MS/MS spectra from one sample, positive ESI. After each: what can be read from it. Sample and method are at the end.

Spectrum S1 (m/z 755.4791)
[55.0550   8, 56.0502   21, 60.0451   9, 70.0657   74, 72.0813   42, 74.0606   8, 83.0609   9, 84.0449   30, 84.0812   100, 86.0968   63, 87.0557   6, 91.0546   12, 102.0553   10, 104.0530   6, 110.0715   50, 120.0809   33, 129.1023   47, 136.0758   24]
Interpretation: By mass alone: 120.0809 C8H10N+, 110.0715 C5H8N3+, 102.0553 C4H8NO2+, 91.0546 C7H7+, 87.0557 C3H7N2O+, 86.0968 C5H12N+, 84.0812 C5H10N+, 84.0449 C4H6NO+, 83.0609 C4H7N2+, 74.0606 C3H8NO+, 72.0813 C4H10N+, 70.0657 C4H8N+, 60.0451 C2H6NO+, 56.0502 C3H6N+, 55.0550 C4H7+. Possible markers: 120.0809 (phenylalanine immonium), 110.0715 (histidine immonium), 86.0968 (leucine or isoleucine immonium). Formula: undetermined. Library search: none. It comes off at 2.4 min.

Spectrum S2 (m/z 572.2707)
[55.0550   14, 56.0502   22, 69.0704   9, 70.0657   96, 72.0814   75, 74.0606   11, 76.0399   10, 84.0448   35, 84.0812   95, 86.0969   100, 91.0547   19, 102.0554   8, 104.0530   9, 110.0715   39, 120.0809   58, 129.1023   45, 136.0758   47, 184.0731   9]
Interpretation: By mass alone: 120.0809 C8H10N+, 110.0715 C5H8N3+, 102.0554 C4H8NO2+, 91.0547 C7H7+, 86.0969 C5H12N+, 84.0812 C5H10N+, 84.0448 C4H6NO+, 76.0399 C2H6NO2+, 74.0606 C3H8NO+, 72.0814 C4H10N+, 70.0657 C4H8N+, 69.0704 C5H9+, 56.0502 C3H6N+, 55.0550 C4H7+. Possible markers: 120.0809 (phenylalanine immonium), 110.0715 (histidine immonium), 91.0547 (benzyl or tropylium). Formula: undetermined. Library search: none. It comes off at 2.4 min.

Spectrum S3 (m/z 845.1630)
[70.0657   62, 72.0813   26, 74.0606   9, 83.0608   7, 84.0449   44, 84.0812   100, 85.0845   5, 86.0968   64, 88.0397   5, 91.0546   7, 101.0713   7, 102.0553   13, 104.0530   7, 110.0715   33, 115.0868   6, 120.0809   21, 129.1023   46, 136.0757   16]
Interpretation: By mass alone: 120.0809 C8H10N+, 115.0868 C5H11N2O+, 110.0715 C5H8N3+, 102.0553 C4H8NO2+, 101.0713 C4H9N2O+, 91.0546 C7H7+, 88.0397 C3H6NO2+, 86.0968 C5H12N+, 84.0812 C5H10N+, 84.0449 C4H6NO+, 83.0608 C4H7N2+, 74.0606 C3H8NO+, 72.0813 C4H10N+, 70.0657 C4H8N+. Possible markers: 120.0809 (phenylalanine immonium), 110.0715 (histidine immonium), 86.0968 (leucine or isoleucine immonium). Formula: undetermined. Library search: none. It comes off at 2.4 min.

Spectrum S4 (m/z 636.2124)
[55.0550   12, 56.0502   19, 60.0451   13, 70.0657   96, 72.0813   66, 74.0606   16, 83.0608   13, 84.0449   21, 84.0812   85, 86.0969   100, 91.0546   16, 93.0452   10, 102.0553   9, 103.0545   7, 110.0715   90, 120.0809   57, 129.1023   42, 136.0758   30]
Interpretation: By mass alone: 120.0809 C8H10N+, 110.0715 C5H8N3+, 103.0545 C8H7+, 102.0553 C4H8NO2+, 93.0452 C5H5N2+, 91.0546 C7H7+, 86.0969 C5H12N+, 84.0812 C5H10N+, 84.0449 C4H6NO+, 83.0608 C4H7N2+, 74.0606 C3H8NO+, 72.0813 C4H10N+, 70.0657 C4H8N+, 60.0451 C2H6NO+, 56.0502 C3H6N+, 55.0550 C4H7+. Possible markers: 120.0809 (phenylalanine immonium), 110.0715 (histidine immonium), 91.0546 (benzyl or tropylium). Formula: undetermined. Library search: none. It comes off at 2.4 min.

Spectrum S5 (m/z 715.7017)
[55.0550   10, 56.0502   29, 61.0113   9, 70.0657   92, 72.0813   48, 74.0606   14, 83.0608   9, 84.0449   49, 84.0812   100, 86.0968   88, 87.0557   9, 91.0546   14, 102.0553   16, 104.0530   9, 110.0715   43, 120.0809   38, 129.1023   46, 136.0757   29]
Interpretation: By mass alone: 120.0809 C8H10N+, 110.0715 C5H8N3+, 102.0553 C4H8NO2+, 91.0546 C7H7+, 87.0557 C3H7N2O+, 86.0968 C5H12N+, 84.0812 C5H10N+, 84.0449 C4H6NO+, 83.0608 C4H7N2+, 74.0606 C3H8NO+, 72.0813 C4H10N+, 70.0657 C4H8N+, 56.0502 C3H6N+, 55.0550 C4H7+. Possible markers: 120.0809 (phenylalanine immonium), 110.0715 (histidine immonium), 86.0968 (leucine or isoleucine immonium). Ranked ion formulas (unconfirmed): C47H91N2O2+ (score 0.10, explains 88%). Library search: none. It comes off at 2.4 min.

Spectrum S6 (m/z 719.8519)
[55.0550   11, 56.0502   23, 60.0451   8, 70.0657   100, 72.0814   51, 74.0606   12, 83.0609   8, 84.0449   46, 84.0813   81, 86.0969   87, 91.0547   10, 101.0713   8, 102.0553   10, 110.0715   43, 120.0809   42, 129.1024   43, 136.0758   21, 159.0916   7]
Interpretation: By mass alone: 159.0916 C10H11N2+, 120.0809 C8H10N+, 110.0715 C5H8N3+, 102.0553 C4H8NO2+, 101.0713 C4H9N2O+, 91.0547 C7H7+, 86.0969 C5H12N+, 84.0813 C5H10N+, 84.0449 C4H6NO+, 83.0609 C4H7N2+, 74.0606 C3H8NO+, 72.0814 C4H10N+, 70.0657 C4H8N+, 60.0451 C2H6NO+, 56.0502 C3H6N+, 55.0550 C4H7+. Possible markers: 120.0809 (phenylalanine immonium), 110.0715 (histidine immonium), 86.0969 (leucine or isoleucine immonium). Formula: undetermined. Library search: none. It comes off at 2.5 min.

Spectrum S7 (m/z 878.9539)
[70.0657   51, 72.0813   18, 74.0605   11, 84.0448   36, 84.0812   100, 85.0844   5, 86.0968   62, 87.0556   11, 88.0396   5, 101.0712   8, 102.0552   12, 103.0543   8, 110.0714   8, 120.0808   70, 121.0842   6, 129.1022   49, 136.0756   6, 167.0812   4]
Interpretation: By mass alone: 120.0808 C8H10N+, 110.0714 C5H8N3+, 103.0543 C8H7+, 102.0552 C4H8NO2+, 101.0712 C4H9N2O+, 87.0556 C3H7N2O+, 86.0968 C5H12N+, 84.0812 C5H10N+, 84.0448 C4H6NO+, 74.0605 C3H8NO+, 72.0813 C4H10N+, 70.0657 C4H8N+. Possible markers: 120.0808 (phenylalanine immonium), 86.0968 (leucine or isoleucine immonium), 84.0812 (lysine or pipecolate immonium). Formula: undetermined. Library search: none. It comes off at 2.5 min.

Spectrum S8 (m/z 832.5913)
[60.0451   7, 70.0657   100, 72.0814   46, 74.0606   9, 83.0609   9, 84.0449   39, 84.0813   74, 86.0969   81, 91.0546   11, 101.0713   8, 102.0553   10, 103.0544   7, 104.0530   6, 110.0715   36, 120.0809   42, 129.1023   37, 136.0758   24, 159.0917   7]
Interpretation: By mass alone: 159.0917 C10H11N2+, 120.0809 C8H10N+, 110.0715 C5H8N3+, 103.0544 C8H7+, 102.0553 C4H8NO2+, 101.0713 C4H9N2O+, 91.0546 C7H7+, 86.0969 C5H12N+, 84.0813 C5H10N+, 84.0449 C4H6NO+, 83.0609 C4H7N2+, 74.0606 C3H8NO+, 72.0814 C4H10N+, 70.0657 C4H8N+, 60.0451 C2H6NO+. Possible markers: 120.0809 (phenylalanine immonium), 110.0715 (histidine immonium), 86.0969 (leucine or isoleucine immonium). Formula: undetermined. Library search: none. It comes off at 2.5 min.

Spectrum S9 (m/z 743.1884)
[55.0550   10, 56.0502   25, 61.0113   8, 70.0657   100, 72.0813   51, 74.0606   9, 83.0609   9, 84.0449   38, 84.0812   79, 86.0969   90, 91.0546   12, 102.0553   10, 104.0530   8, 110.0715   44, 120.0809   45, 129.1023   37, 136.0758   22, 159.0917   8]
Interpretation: By mass alone: 159.0917 C10H11N2+, 120.0809 C8H10N+, 110.0715 C5H8N3+, 102.0553 C4H8NO2+, 91.0546 C7H7+, 86.0969 C5H12N+, 84.0812 C5H10N+, 84.0449 C4H6NO+, 83.0609 C4H7N2+, 74.0606 C3H8NO+, 72.0813 C4H10N+, 70.0657 C4H8N+, 56.0502 C3H6N+, 55.0550 C4H7+. Possible markers: 120.0809 (phenylalanine immonium), 110.0715 (histidine immonium), 86.0969 (leucine or isoleucine immonium). Formula: undetermined. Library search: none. It comes off at 2.5 min.

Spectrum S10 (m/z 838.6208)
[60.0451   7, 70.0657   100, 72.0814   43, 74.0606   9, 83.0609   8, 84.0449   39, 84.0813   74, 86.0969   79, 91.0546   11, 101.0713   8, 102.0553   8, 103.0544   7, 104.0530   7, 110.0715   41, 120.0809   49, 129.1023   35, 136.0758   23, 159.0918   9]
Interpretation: By mass alone: 159.0918 C10H11N2+, 120.0809 C8H10N+, 110.0715 C5H8N3+, 103.0544 C8H7+, 102.0553 C4H8NO2+, 101.0713 C4H9N2O+, 91.0546 C7H7+, 86.0969 C5H12N+, 84.0813 C5H10N+, 84.0449 C4H6NO+, 83.0609 C4H7N2+, 74.0606 C3H8NO+, 72.0814 C4H10N+, 70.0657 C4H8N+, 60.0451 C2H6NO+. Possible markers: 120.0809 (phenylalanine immonium), 110.0715 (histidine immonium), 86.0969 (leucine or isoleucine immonium). Formula: undetermined. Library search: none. It comes off at 2.5 min.

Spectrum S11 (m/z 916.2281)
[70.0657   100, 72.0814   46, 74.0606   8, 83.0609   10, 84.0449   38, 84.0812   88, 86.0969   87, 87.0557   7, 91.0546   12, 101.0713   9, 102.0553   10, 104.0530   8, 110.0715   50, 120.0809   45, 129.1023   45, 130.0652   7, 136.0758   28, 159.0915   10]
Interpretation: By mass alone: 159.0915 C10H11N2+, 130.0652 C9H8N+, 120.0809 C8H10N+, 110.0715 C5H8N3+, 102.0553 C4H8NO2+, 101.0713 C4H9N2O+, 91.0546 C7H7+, 87.0557 C3H7N2O+, 86.0969 C5H12N+, 84.0812 C5H10N+, 84.0449 C4H6NO+, 83.0609 C4H7N2+, 74.0606 C3H8NO+, 72.0814 C4H10N+, 70.0657 C4H8N+. Possible markers: 120.0809 (phenylalanine immonium), 110.0715 (histidine immonium), 86.0969 (leucine or isoleucine immonium). Formula: undetermined. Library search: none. It comes off at 2.5 min.

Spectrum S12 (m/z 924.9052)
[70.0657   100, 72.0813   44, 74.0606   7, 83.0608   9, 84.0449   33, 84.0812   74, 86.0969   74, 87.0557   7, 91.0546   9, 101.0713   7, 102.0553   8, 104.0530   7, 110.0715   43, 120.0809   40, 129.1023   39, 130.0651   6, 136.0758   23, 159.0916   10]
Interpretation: By mass alone: 159.0916 C10H11N2+, 130.0651 C9H8N+, 120.0809 C8H10N+, 110.0715 C5H8N3+, 102.0553 C4H8NO2+, 101.0713 C4H9N2O+, 91.0546 C7H7+, 87.0557 C3H7N2O+, 86.0969 C5H12N+, 84.0812 C5H10N+, 84.0449 C4H6NO+, 83.0608 C4H7N2+, 74.0606 C3H8NO+, 72.0813 C4H10N+, 70.0657 C4H8N+. Possible markers: 120.0809 (phenylalanine immonium), 110.0715 (histidine immonium), 86.0969 (leucine or isoleucine immonium). Formula: undetermined. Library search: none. It comes off at 2.6 min.

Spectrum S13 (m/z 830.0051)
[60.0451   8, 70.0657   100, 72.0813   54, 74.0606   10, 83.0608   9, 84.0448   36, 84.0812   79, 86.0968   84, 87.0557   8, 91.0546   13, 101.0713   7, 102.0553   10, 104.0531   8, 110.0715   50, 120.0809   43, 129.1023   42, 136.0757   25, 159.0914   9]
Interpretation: By mass alone: 159.0914 C10H11N2+, 120.0809 C8H10N+, 110.0715 C5H8N3+, 102.0553 C4H8NO2+, 101.0713 C4H9N2O+, 91.0546 C7H7+, 87.0557 C3H7N2O+, 86.0968 C5H12N+, 84.0812 C5H10N+, 84.0448 C4H6NO+, 83.0608 C4H7N2+, 74.0606 C3H8NO+, 72.0813 C4H10N+, 70.0657 C4H8N+, 60.0451 C2H6NO+. Possible markers: 120.0809 (phenylalanine immonium), 110.0715 (histidine immonium), 84.0812 (lysine or pipecolate immonium). Formula: undetermined. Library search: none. It comes off at 2.7 min.

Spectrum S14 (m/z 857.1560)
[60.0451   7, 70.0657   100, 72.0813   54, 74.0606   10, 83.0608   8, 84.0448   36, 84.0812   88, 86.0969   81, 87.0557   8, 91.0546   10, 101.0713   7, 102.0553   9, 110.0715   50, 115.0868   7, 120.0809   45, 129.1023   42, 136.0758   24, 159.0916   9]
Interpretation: By mass alone: 159.0916 C10H11N2+, 120.0809 C8H10N+, 115.0868 C5H11N2O+, 110.0715 C5H8N3+, 102.0553 C4H8NO2+, 101.0713 C4H9N2O+, 91.0546 C7H7+, 87.0557 C3H7N2O+, 86.0969 C5H12N+, 84.0812 C5H10N+, 84.0448 C4H6NO+, 83.0608 C4H7N2+, 74.0606 C3H8NO+, 72.0813 C4H10N+, 70.0657 C4H8N+, 60.0451 C2H6NO+. Possible markers: 120.0809 (phenylalanine immonium), 110.0715 (histidine immonium), 84.0812 (lysine or pipecolate immonium). Formula: undetermined. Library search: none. It comes off at 2.7 min.

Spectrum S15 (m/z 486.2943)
[70.0656   5 "C4H8N+", 71.0861   6 "C5H11+", 84.0813   5 "C5H10N+", 86.0970   6 "C5H12N+", 89.0602   10, 121.0648   4 "C8H9O+", 145.9981   5 "C2H6NNaO3P+", 176.9922   17 "C3H7NaO5P+", 425.2413   11, 443.2527   100 "C21H41NaO6P+ (loss of C2H5N)", 486.2944   65 "precursor"]
Interpretation: Probably LPE O-18:2, C23H46NO6P, as [M+Na]+. Estimated probability 0.85. It comes off at 3.0 min.

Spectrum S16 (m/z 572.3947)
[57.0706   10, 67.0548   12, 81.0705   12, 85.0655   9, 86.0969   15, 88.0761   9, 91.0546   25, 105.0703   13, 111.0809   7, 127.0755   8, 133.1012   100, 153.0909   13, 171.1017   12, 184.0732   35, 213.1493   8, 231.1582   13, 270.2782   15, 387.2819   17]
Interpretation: By mass alone: 133.1012 C10H13+, 111.0809 C7H11O+, 105.0703 C8H9+, 91.0546 C7H7+, 88.0761 C4H10NO+, 86.0969 C5H12N+, 85.0655 C5H9O+, 81.0705 C6H9+, 67.0548 C5H7+, 57.0706 C4H9+. Possible markers: 91.0546 (benzyl or tropylium). Formula: undetermined. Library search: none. It comes off at 3.4 min.

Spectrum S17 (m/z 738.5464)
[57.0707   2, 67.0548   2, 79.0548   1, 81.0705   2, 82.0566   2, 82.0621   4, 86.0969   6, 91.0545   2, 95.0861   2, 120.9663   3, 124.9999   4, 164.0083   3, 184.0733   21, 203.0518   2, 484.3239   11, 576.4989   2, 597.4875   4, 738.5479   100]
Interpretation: By mass alone: 95.0861 C7H11+, 91.0545 C7H7+, 86.0969 C5H12N+, 81.0705 C6H9+, 79.0548 C6H7+, 67.0548 C5H7+, 57.0707 C4H9+. Ranked ion formulas (unconfirmed): C40H77NNaO9+ (score 0.25, explains 88%). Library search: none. It comes off at 3.7 min.

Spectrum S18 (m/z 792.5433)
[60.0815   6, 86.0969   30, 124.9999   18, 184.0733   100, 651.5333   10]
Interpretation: By mass alone: 86.0969 C5H12N+, 60.0815 C3H10N+. Formula: undetermined. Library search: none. It comes off at 3.8 min.

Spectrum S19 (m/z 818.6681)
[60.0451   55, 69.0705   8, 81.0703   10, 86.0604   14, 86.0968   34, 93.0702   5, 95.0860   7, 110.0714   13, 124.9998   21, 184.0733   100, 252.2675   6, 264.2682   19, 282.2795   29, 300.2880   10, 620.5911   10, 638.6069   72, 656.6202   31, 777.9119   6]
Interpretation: Precursor loses C6H10O5 to 656.6202, C6H12O6 to 638.6069. By mass alone: 110.0714 C5H8N3+, 95.0860 C7H11+, 93.0702 C7H9+, 86.0968 C5H12N+, 86.0604 C4H8NO+, 81.0703 C6H9+, 69.0705 C5H9+, 60.0451 C2H6NO+. Formula: undetermined. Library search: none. It comes off at 4.8 min.

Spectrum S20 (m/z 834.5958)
[67.0549   26 "C5H7+", 69.0705   13 "C5H9+", 71.0736   19, 79.0548   12 "C6H7+", 81.0704   24 "C6H9+", 86.0969   100 "C5H12N+", 91.0546   9 "C7H7+", 93.0703   13 "C7H9+", 95.0859   25 "C7H11+", 120.9663   19, 124.9999   15, 146.9817   88 "C2H5NaO4P+", 184.0733   73, 207.9982   60 "C3H8NNaO6P+", 649.5145   14, 651.5302   54, 775.5216   46, 834.6017   46 "precursor"]
Interpretation: Likely formula C46H86NO8P ([M+Na]+, ion C46H86NNaO8P+). Class: Glycerophospholipids. Estimated probability 0.81. It comes off at 5.5 min.

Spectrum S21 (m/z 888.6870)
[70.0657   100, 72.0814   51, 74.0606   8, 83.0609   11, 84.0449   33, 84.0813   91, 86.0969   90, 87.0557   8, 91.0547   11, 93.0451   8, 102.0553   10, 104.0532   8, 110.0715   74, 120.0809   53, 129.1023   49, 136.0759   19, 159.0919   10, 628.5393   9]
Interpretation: By mass alone: 159.0919 C10H11N2+, 120.0809 C8H10N+, 110.0715 C5H8N3+, 102.0553 C4H8NO2+, 93.0451 C5H5N2+, 91.0547 C7H7+, 87.0557 C3H7N2O+, 86.0969 C5H12N+, 84.0813 C5H10N+, 84.0449 C4H6NO+, 83.0609 C4H7N2+, 74.0606 C3H8NO+, 72.0814 C4H10N+, 70.0657 C4H8N+. Possible markers: 120.0809 (phenylalanine immonium), 110.0715 (histidine immonium), 84.0813 (lysine or pipecolate immonium). Formula: undetermined. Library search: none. It comes off at 5.8 min.

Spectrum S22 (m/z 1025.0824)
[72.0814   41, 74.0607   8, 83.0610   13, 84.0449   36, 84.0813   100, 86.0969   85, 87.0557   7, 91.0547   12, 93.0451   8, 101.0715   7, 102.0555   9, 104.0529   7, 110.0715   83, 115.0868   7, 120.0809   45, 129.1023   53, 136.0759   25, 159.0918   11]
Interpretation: By mass alone: 159.0918 C10H11N2+, 120.0809 C8H10N+, 115.0868 C5H11N2O+, 110.0715 C5H8N3+, 102.0555 C4H8NO2+, 101.0715 C4H9N2O+, 93.0451 C5H5N2+, 91.0547 C7H7+, 87.0557 C3H7N2O+, 86.0969 C5H12N+, 84.0813 C5H10N+, 84.0449 C4H6NO+, 83.0610 C4H7N2+, 74.0607 C3H8NO+, 72.0814 C4H10N+. Possible markers: 120.0809 (phenylalanine immonium), 110.0715 (histidine immonium), 84.0813 (lysine or pipecolate immonium). Formula: undetermined. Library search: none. It comes off at 5.8 min.

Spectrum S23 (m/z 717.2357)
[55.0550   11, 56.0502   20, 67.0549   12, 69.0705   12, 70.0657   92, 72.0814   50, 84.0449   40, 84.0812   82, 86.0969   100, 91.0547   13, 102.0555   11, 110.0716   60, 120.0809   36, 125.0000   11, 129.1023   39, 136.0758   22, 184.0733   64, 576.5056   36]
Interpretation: By mass alone: 120.0809 C8H10N+, 110.0716 C5H8N3+, 102.0555 C4H8NO2+, 91.0547 C7H7+, 86.0969 C5H12N+, 84.0812 C5H10N+, 84.0449 C4H6NO+, 72.0814 C4H10N+, 70.0657 C4H8N+, 69.0705 C5H9+, 67.0549 C5H7+, 56.0502 C3H6N+, 55.0550 C4H7+. Possible markers: 120.0809 (phenylalanine immonium), 110.0716 (histidine immonium), 84.0812 (lysine or pipecolate immonium). Formula: undetermined. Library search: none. It comes off at 5.8 min.

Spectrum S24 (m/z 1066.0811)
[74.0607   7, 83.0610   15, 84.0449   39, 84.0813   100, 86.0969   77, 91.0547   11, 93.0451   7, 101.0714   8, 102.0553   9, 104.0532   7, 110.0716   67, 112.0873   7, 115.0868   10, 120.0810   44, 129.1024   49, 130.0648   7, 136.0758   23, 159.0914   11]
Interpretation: By mass alone: 159.0914 C10H11N2+, 130.0648 C9H8N+, 120.0810 C8H10N+, 115.0868 C5H11N2O+, 112.0873 C5H10N3+, 110.0716 C5H8N3+, 102.0553 C4H8NO2+, 101.0714 C4H9N2O+, 93.0451 C5H5N2+, 91.0547 C7H7+, 86.0969 C5H12N+, 84.0813 C5H10N+, 84.0449 C4H6NO+, 83.0610 C4H7N2+, 74.0607 C3H8NO+. Possible markers: 120.0810 (phenylalanine immonium), 110.0716 (histidine immonium), 84.0813 (lysine or pipecolate immonium). Formula: undetermined. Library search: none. It comes off at 5.8 min.

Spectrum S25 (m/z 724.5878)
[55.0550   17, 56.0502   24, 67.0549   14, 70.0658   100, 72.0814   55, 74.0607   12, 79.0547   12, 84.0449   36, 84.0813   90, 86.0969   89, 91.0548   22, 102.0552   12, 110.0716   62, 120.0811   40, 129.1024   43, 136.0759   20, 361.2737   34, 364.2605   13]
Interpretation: By mass alone: 120.0811 C8H10N+, 110.0716 C5H8N3+, 102.0552 C4H8NO2+, 91.0548 C7H7+, 86.0969 C5H12N+, 84.0813 C5H10N+, 84.0449 C4H6NO+, 79.0547 C6H7+, 74.0607 C3H8NO+, 72.0814 C4H10N+, 70.0658 C4H8N+, 67.0549 C5H7+, 56.0502 C3H6N+, 55.0550 C4H7+. Possible markers: 120.0811 (phenylalanine immonium), 110.0716 (histidine immonium), 91.0548 (benzyl or tropylium). Formula: undetermined. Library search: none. It comes off at 5.8 min.

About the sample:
Organism or sample type: Golden Syrian hamster
Instrument: Q Exactive Plus
Treatment: no antibiotics
Material: gut
Method: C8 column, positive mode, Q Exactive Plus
Health: infected with Leishmania donovani
Dataset: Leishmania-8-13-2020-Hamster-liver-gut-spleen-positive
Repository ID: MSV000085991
